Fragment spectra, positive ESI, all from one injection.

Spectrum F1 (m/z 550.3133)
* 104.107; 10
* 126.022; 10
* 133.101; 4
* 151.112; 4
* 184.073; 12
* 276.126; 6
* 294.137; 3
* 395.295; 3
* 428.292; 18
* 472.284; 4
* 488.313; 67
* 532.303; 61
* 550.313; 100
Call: Tentative composition C26H49NO9P+. The call may need more than this one scan. (p = 0.58). Retention 437 s.
Peaks:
- m/z 550.313 C26H49NO9P+ (precursor)
- m/z 532.303 C26H47NO8P+ (H2O lost)
- m/z 488.313 C25H47NO6P+ (CH2O3 lost)
- m/z 428.292 C23H43NO4P+ (C3H6O5 lost)
- m/z 184.073 C5H15NO4P+
- m/z 151.112 C10H15O+
- m/z 104.107 C5H14NO+

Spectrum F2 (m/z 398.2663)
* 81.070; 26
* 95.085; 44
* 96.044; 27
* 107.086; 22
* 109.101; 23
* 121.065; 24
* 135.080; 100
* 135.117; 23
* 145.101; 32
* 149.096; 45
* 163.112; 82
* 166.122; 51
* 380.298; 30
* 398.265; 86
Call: Tentative composition C23H37NNaO3+. This ion alone may not settle the call. (p = 0.57). Retention 438 s.
Peaks:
- m/z 398.265 C23H37NNaO3+ (precursor)
- m/z 166.122 C10H16NO+
- m/z 163.112 C11H15O+
- m/z 149.096 C10H13O+
- m/z 145.101 C11H13+
- m/z 135.080 C9H11O+
- m/z 121.065 C8H9O+
- m/z 109.101 C8H13+
- m/z 107.086 C8H11+
- m/z 96.044 C5H6NO+
- m/z 95.085 C7H11+
- m/z 81.070 C6H9+

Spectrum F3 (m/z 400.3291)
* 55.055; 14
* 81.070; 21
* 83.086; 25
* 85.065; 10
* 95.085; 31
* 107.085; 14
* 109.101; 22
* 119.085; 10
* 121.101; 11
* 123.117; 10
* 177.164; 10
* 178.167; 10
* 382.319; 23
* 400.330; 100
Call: Tentative composition C27H43O2+. The selected precursor is its M+1 isotope peak. (p = 0.82). Retention 438 s.

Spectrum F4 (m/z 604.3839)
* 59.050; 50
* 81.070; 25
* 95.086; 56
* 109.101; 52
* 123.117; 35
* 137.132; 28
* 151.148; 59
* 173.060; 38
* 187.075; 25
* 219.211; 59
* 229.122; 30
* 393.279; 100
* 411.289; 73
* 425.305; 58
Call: Tentative composition C34H54NO8+. (p = 0.60). Retention 440 s.
Peaks:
- m/z 425.305 C28H41O3+ (C6H13NO5 lost)
- m/z 411.289 C27H39O3+ (C7H15NO5 lost)
- m/z 393.279 C27H37O2+
- m/z 229.122 C15H17O2+
- m/z 219.211 C16H27+
- m/z 187.075 C12H11O2+
- m/z 173.060 C11H9O2+
- m/z 151.148 C11H19+
- m/z 137.132 C10H17+
- m/z 109.101 C8H13+
- m/z 95.086 C7H11+
- m/z 81.070 C6H9+
- m/z 59.050 C3H7O+

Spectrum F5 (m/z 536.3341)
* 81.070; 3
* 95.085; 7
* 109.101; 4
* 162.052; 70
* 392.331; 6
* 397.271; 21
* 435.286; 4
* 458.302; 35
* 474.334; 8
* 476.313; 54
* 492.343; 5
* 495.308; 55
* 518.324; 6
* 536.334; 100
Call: Tentative composition C26H51NO8P+. The call may need more than this one scan. (p = 0.68). Retention 441 s.
Peaks:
- m/z 536.334 C26H51NO8P+ (precursor)
- m/z 518.324 C26H49NO7P+ (H2O lost)
- m/z 495.308 C24H48O8P+ (C2H3N lost)
- m/z 492.343 C25H51NO6P+ (CO2 lost)
- m/z 476.313 C24H47NO6P+ (C2H4O2 lost)
- m/z 474.334 C25H49NO5P+ (CH2O3 lost)
- m/z 458.302 C24H45NO5P+ (C2H6O3 lost)
- m/z 435.286 C22H44O6P+ (C4H7NO2 lost)
- m/z 397.271 C19H42O6P+ (C7H9NO2 lost)
- m/z 109.101 C8H13+
- m/z 95.085 C7H11+
- m/z 81.070 C6H9+

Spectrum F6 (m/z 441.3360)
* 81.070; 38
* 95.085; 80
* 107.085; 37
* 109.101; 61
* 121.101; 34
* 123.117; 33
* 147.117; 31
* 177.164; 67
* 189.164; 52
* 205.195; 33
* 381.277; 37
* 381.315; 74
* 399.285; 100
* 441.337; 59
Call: Composition C29H45O3+; not identified further. (p = 1.00). Retention 441 s.
Peaks:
- m/z 441.337 C29H45O3+ (precursor)
- m/z 381.315 C27H41O+ (C2H4O2 lost)
- m/z 205.195 C15H25+
- m/z 189.164 C14H21+
- m/z 177.164 C13H21+
- m/z 147.117 C11H15+
- m/z 109.101 C8H13+
- m/z 107.085 C8H11+
- m/z 95.085 C7H11+
- m/z 81.070 C6H9+

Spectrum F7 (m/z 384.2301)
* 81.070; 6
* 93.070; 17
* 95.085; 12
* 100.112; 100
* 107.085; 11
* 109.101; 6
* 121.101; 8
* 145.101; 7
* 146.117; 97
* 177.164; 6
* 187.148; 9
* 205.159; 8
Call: By mass alone: 146.117 C7H16NO2+, 145.101 C11H13+, 109.101 C8H13+, 107.085 C8H11+, 100.112 C6H14N+, 95.085 C7H11+, 93.070 C7H9+, 81.070 C6H9+. Candidate ion formulas, none certain: C20H35NO4P+, score 0.19. Retention 441 s.

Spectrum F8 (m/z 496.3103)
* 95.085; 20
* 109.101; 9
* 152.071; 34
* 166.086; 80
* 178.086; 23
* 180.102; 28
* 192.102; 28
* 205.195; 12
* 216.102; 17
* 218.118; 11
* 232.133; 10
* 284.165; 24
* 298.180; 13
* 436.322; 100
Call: By mass alone: 152.071 C8H10NO2+, 109.101 C8H13+, 95.085 C7H11+. Retention 441 s.

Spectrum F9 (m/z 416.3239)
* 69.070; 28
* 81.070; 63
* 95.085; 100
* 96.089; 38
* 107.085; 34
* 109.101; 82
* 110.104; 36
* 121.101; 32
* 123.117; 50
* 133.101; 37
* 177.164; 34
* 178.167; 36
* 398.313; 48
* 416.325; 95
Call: Composition C27H43O3+; not identified further. The selected precursor is its M+1 isotope peak. (p = 0.94). Retention 442 s.

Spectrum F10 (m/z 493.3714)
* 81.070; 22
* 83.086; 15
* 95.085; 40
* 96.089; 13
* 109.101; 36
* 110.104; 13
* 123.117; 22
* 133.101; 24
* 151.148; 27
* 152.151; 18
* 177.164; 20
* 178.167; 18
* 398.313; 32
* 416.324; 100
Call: C29H50NO5+; most likely C29H46O5 as [M+NH4]+. No structure assigned. The selected precursor is its M+1 isotope peak. (p = 0.88). Retention 442 s.

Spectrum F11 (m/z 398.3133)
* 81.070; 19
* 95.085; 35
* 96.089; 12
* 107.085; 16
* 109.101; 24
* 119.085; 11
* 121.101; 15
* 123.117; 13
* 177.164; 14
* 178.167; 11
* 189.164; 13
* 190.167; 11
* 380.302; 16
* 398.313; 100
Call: Composition C27H41O2+; not identified further. The selected precursor is its M+1 isotope peak. (p = 0.96). Retention 442 s.

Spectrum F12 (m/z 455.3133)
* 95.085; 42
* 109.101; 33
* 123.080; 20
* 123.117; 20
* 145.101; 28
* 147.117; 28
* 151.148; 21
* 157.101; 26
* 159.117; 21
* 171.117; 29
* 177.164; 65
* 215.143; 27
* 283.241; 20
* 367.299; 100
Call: Tentative composition C29H43O4+. This scan alone may not settle the call. (p = 0.82). Retention 445 s.
Peaks:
- m/z 367.299 C26H39O+ (C3H4O3 lost)
- m/z 283.241 C21H31+ (C8H12O4 lost)
- m/z 215.143 C15H19O+
- m/z 177.164 C13H21+
- m/z 171.117 C13H15+
- m/z 159.117 C12H15+
- m/z 157.101 C12H13+
- m/z 151.148 C11H19+
- m/z 147.117 C11H15+
- m/z 145.101 C11H13+
- m/z 123.080 C8H11O+
- m/z 109.101 C8H13+
- m/z 95.085 C7H11+

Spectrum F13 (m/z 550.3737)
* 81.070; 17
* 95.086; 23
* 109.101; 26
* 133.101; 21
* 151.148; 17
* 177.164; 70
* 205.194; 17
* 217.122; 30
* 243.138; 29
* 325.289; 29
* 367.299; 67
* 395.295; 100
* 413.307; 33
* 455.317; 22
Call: Composition C31H52NO7+; not identified further. (p = 1.00). Retention 446 s.
Peaks:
- m/z 413.307 C30H39N+•
- m/z 367.299 C26H39O+ (C5H13NO6 lost)
- m/z 325.289 C24H37+
- m/z 243.138 C16H19O2+
- m/z 217.122 C14H17O2+
- m/z 205.194 C15H25+
- m/z 177.164 C13H21+
- m/z 151.148 C11H19+
- m/z 109.101 C8H13+
- m/z 95.086 C7H11+
- m/z 81.070 C6H9+

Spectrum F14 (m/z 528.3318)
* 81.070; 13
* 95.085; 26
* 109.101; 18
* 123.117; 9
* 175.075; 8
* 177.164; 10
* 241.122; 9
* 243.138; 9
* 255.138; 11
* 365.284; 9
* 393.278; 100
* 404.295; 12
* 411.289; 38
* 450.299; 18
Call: C31H46NO6+; most likely C31H45NO6 as [M+H]+. No structure assigned. (p = 0.88). Retention 451 s.
Peaks:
- m/z 450.299 C29H40NO3+ (C2H6O3 lost)
- m/z 411.289 C27H39O3+ (C4H7NO3 lost)
- m/z 404.295 C28H38NO+ (C3H8O5 lost)
- m/z 393.278 C27H37O2+ (C4H9NO4 lost)
- m/z 365.284 C26H37O+ (C5H9NO5 lost)
- m/z 255.138 C17H19O2+
- m/z 243.138 C16H19O2+
- m/z 241.122 C16H17O2+
- m/z 177.164 C13H21+
- m/z 175.075 C11H11O2+
- m/z 109.101 C8H13+
- m/z 95.085 C7H11+
- m/z 81.070 C6H9+

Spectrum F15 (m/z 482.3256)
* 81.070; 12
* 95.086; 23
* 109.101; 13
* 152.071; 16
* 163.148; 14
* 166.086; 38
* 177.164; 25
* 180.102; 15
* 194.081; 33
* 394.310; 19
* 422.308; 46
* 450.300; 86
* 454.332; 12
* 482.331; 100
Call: Neutral losses: CO to 454.332, CH4O to 450.300. By mass alone: 163.148 C12H19+, 152.071 C8H10NO2+, 109.101 C8H13+, 95.086 C7H11+, 81.070 C6H9+. Retention 452 s.

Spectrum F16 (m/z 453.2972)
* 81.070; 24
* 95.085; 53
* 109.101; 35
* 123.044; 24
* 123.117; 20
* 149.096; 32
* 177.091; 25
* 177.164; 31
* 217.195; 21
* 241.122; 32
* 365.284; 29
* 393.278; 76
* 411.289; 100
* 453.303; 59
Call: By mass alone: 149.096 C10H13O+, 123.044 C7H7O2+, 109.101 C8H13+, 95.085 C7H11+, 81.070 C6H9+. Candidate ion formulas, none certain: C27H42NaO4+, score 0.12. Retention 452 s.

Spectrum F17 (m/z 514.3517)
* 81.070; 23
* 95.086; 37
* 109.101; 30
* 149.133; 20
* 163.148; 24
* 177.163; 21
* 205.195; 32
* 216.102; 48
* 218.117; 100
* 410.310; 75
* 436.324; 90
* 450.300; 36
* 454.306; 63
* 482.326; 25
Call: Tentative composition C31H48NO5+. This ion alone may not settle the call. (p = 0.81). Retention 453 s.
Peaks:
- m/z 482.326 C30H44NO4+ (CH4O lost)
- m/z 450.300 C29H40NO3+ (C2H8O2 lost)
- m/z 218.117 C13H16NO2+
- m/z 216.102 C13H14NO2+
- m/z 205.195 C15H25+
- m/z 177.163 C13H21+
- m/z 163.148 C12H19+
- m/z 149.133 C11H17+
- m/z 109.101 C8H13+
- m/z 95.086 C7H11+
- m/z 81.070 C6H9+

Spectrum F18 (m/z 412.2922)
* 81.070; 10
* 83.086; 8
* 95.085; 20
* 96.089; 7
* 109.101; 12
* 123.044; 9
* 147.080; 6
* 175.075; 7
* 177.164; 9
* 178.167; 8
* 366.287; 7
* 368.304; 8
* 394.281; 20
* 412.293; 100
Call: Tentative composition C27H39O3+. The selected precursor is its M+1 isotope peak. (p = 0.59). Retention 453 s.

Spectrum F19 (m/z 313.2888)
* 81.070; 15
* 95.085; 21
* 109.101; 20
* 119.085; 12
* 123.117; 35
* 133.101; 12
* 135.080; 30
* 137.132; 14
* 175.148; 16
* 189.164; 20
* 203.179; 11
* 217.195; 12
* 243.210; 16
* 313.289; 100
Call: Tentative composition C23H37+. (p = 0.68). Retention 454 s.
Peaks:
- m/z 313.289 C23H37+ (precursor)
- m/z 243.210 C18H27+ (C5H10 lost)
- m/z 217.195 C16H25+ (C7H12 lost)
- m/z 203.179 C15H23+ (C8H14 lost)
- m/z 189.164 C14H21+ (C9H16 lost)
- m/z 175.148 C13H19+ (C10H18 lost)
- m/z 137.132 C10H17+ (C13H20 lost)
- m/z 119.085 C9H11+ (C14H26 lost)
- m/z 109.101 C8H13+
- m/z 95.085 C7H11+
- m/z 81.070 C6H9+

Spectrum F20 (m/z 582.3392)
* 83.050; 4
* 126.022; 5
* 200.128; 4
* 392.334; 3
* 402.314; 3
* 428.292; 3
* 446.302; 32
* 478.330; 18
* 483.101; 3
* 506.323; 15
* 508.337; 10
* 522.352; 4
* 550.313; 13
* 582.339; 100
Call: Tentative composition C32H49NNaO7+. This scan alone may not settle the call. (p = 0.78). Retention 456 s.
Peaks:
- m/z 582.339 C32H49NNaO7+ (precursor)
- m/z 550.313 C31H45NNaO6+ (CH4O lost)
- m/z 506.323 C30H45NNaO4+ (C2H4O3 lost)
- m/z 446.302 C28H41NNaO2+ (C4H8O5 lost)
- m/z 428.292 C28H39NNaO+ (C4H10O6 lost)
- m/z 200.128 C10H18NO3+
- m/z 83.050 C5H7O+

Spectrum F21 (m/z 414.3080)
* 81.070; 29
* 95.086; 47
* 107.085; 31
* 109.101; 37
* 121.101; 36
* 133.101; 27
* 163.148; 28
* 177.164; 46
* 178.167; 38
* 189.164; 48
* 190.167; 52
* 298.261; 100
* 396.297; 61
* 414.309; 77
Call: C27H41O3+; most likely C27H40O3 as [M+H]+. No structure assigned. The selected precursor is its M+1 isotope peak. (p = 0.73). Retention 458 s.

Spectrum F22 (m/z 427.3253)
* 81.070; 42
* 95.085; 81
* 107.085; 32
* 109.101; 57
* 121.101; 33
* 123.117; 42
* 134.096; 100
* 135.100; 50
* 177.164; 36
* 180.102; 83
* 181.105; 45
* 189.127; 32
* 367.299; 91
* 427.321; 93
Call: By mass alone: 134.096 C9H12N+, 109.101 C8H13+, 107.085 C8H11+, 95.085 C7H11+, 81.070 C6H9+. Retention 462 s.

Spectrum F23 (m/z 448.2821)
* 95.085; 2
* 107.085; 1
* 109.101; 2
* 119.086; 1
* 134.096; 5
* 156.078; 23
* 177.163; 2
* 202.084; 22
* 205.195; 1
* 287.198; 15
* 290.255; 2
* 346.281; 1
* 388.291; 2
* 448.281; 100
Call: C27H39NNaO3+; most likely C27H39NO3 as [M+Na]+. No structure assigned. (p = 0.71). Retention 462 s.
Candidates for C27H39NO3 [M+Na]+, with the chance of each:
- Spongidepsin, C#CCCCC1CC(C)CCC(C)CC(C)C(=O)N(C)C(Cc2ccccc2)C(=O)O1 (0.26)
- something else (0.74)
Peaks:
- m/z 448.281 C27H39NNaO3+ (precursor)
- m/z 287.198 C17H28NaO2+ (C10H11NO lost)
- m/z 205.195 C15H25+
- m/z 202.084 C10H13NNaO2+
- m/z 177.163 C13H21+
- m/z 156.078 C9H11NNa+
- m/z 134.096 C9H12N+
- m/z 119.086 C9H11+
- m/z 109.101 C8H13+
- m/z 107.085 C8H11+
- m/z 95.085 C7H11+

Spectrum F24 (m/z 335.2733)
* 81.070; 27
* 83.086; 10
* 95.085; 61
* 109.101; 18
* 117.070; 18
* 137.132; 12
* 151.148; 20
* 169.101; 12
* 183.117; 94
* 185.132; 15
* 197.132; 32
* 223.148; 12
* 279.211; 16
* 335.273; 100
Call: Tentative composition C25H35+. (p = 0.56). Retention 463 s.
Peaks:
- m/z 335.273 C25H35+ (precursor)
- m/z 279.211 C21H27+ (C4H8 lost)
- m/z 223.148 C17H19+ (C8H16 lost)
- m/z 197.132 C15H17+ (C10H18 lost)
- m/z 185.132 C14H17+ (C11H18 lost)
- m/z 183.117 C14H15+ (C11H20 lost)
- m/z 169.101 C13H13+ (C12H22 lost)
- m/z 151.148 C11H19+ (C14H16 lost)
- m/z 137.132 C10H17+ (C15H18 lost)
- m/z 117.070 C9H9+
- m/z 109.101 C8H13+
- m/z 95.085 C7H11+
- m/z 83.086 C6H11+
- m/z 81.070 C6H9+

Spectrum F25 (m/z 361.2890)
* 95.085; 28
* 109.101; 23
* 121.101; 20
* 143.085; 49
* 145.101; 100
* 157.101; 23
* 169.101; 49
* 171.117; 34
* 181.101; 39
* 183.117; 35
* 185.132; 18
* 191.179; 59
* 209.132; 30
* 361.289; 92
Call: Tentative composition C27H37+. This ion alone may not settle the call. (p = 0.60). Retention 464 s.
Peaks:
- m/z 361.289 C27H37+ (precursor)
- m/z 209.132 C16H17+ (C11H20 lost)
- m/z 191.179 C14H23+ (C13H14 lost)
- m/z 185.132 C14H17+ (C13H20 lost)
- m/z 183.117 C14H15+ (C13H22 lost)
- m/z 181.101 C14H13+ (C13H24 lost)
- m/z 171.117 C13H15+ (C14H22 lost)
- m/z 169.101 C13H13+ (C14H24 lost)
- m/z 157.101 C12H13+
- m/z 145.101 C11H13+
- m/z 143.085 C11H11+
- m/z 109.101 C8H13+
- m/z 95.085 C7H11+

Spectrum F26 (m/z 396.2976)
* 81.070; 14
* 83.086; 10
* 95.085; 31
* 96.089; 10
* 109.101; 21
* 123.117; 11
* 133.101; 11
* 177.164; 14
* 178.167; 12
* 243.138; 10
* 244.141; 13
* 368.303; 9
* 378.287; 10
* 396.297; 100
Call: Neutral losses: H2O to 378.287, CO to 368.303. By mass alone: 109.101 C8H13+, 95.085 C7H11+, 83.086 C6H11+, 81.070 C6H9+. Retention 464 s.

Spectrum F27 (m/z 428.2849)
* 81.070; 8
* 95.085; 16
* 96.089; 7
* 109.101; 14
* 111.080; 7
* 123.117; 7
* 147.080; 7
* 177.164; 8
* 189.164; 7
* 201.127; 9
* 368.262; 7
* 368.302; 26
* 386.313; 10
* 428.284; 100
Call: By mass alone: 111.080 C7H11O+, 109.101 C8H13+, 95.085 C7H11+, 81.070 C6H9+. Retention 466 s.

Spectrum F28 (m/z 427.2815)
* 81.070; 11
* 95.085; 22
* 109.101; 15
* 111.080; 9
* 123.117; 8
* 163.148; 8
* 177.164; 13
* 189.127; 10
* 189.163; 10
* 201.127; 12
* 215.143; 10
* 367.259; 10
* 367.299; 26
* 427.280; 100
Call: Composition C25H40NaO4+; not identified further. This ion alone may not settle the call. (p = 0.97). Retention 466 s.
Peaks:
- m/z 427.280 C25H40NaO4+ (precursor)
- m/z 215.143 C15H19O+
- m/z 201.127 C14H17O+
- m/z 189.163 C14H21+
- m/z 189.127 C13H17O+
- m/z 177.164 C13H21+
- m/z 163.148 C12H19+
- m/z 111.080 C7H11O+
- m/z 109.101 C8H13+
- m/z 95.085 C7H11+
- m/z 81.070 C6H9+

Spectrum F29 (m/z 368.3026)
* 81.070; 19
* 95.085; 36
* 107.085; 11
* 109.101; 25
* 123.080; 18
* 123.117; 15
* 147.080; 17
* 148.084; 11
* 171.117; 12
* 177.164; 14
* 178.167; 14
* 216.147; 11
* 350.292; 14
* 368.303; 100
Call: Neutral losses: H2O to 350.292. By mass alone: 123.080 C8H11O+, 109.101 C8H13+, 107.085 C8H11+, 95.085 C7H11+, 81.070 C6H9+. Retention 466 s.

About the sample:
Source given for the study: environmental samples
Mass spectrometer: Q Exactive
Method: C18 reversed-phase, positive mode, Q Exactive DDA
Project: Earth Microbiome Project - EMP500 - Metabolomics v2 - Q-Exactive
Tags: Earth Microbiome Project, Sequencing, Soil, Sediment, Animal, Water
